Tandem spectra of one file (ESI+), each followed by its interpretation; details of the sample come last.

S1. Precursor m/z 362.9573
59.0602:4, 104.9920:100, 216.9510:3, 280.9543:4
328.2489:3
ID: Likely salt cluster ion: C2H11O9Na8+. The spectrum may be mixed. Elutes at 1581 s. Collision energy 30.

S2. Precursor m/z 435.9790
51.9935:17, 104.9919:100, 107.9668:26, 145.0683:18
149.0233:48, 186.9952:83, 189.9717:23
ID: Likely salt cluster ion: C8H12NO11Na6+. The spectrum may be mixed. Elutes at 1582 s. Collision energy 30.

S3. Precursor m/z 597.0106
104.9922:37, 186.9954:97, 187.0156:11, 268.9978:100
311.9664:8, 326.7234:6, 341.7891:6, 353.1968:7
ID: Likely salt cluster ion: C14H21O14Na8+. Elutes at 1582 s. Collision energy 30.

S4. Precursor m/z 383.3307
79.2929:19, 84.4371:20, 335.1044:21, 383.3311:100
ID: Best ion formula, uncertain: C27H43O+. This scan alone may not settle the call. The spectrum may be mixed. Elutes at 1582 s. Collision energy 30.

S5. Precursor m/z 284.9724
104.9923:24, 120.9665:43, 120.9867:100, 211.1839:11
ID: Reads as inorganic or metal-containing ion. The spectrum may be mixed. Elutes at 1582 s. Collision energy 30.

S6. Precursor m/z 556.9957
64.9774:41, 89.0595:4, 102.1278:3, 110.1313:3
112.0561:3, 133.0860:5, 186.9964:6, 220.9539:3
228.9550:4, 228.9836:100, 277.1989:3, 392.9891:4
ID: Reads as inorganic or metal-containing ion. Elutes at 1583 s. Collision energy 30.

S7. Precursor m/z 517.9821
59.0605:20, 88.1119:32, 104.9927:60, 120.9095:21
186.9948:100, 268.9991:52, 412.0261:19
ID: Likely salt cluster ion: C10H15NO13Na7+. The spectrum may be mixed. Elutes at 1583 s. Collision energy 30.

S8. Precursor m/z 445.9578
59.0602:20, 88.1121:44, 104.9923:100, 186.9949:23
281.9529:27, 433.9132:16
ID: Fragments with one fitting formula: 88.1121 C5H14N+, 59.0602 C2H7N2+. No confident formula. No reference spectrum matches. The spectrum may be mixed. Elutes at 1583 s. Collision energy 30.

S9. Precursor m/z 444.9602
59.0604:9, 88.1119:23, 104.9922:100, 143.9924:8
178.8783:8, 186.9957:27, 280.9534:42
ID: Fragments with one fitting formula: 88.1119 C5H14N+, 59.0604 C2H7N2+. No confident formula. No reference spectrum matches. The spectrum may be mixed. Elutes at 1583 s. Collision energy 30.

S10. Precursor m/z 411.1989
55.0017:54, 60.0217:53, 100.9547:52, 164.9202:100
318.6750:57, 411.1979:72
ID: Best ion formula, uncertain: C19H32NaO8+. Another ion of the same compound would help confirm this. Some main peaks are unassigned, so the spectrum may be mixed. Elutes at 1583 s. Collision energy 30.

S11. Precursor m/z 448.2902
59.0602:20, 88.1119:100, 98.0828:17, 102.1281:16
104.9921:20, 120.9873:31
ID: The ion is C22H42NO8+. This scan alone may not settle the call. The spectrum may be mixed. Elutes at 1584 s. Collision energy 30.

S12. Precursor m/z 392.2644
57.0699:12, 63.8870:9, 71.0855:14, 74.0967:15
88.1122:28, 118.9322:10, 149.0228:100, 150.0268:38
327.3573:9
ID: Best ion formula, uncertain: C19H38NO7+. This spectrum alone may not be enough to confirm it. The spectrum may be mixed. Elutes at 1584 s. Collision energy 30.
Peaks:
57.0699 C4H9+
71.0855 C5H11+
149.0228 C8H5O3+

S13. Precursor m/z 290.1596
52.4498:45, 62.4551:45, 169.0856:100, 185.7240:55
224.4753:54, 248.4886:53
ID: The ion is C13H24NO6+. This scan alone may not settle the call. Some main peaks are unassigned, so the spectrum may be mixed. The spectrum may be mixed. Elutes at 1584 s. Collision energy 30.

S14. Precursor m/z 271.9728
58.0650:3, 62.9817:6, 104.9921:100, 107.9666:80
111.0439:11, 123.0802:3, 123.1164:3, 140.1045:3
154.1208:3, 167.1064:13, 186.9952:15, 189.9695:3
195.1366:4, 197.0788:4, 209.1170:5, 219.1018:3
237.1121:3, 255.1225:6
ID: Likely salt cluster ion: C4H6NO7Na4+. Elutes at 1585 s. Collision energy 30.

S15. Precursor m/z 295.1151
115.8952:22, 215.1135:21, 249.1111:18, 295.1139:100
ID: Best ion formula, uncertain: C13H20NaO6+. Another ion of the same compound would help confirm this. The spectrum may be mixed. Elutes at 1585 s. Collision energy 30.

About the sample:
MS platform: Thermo Orbitrap ID-X Tribrid
Run type: pooled QC
Method: positive mode lipidomics, C18
Sample: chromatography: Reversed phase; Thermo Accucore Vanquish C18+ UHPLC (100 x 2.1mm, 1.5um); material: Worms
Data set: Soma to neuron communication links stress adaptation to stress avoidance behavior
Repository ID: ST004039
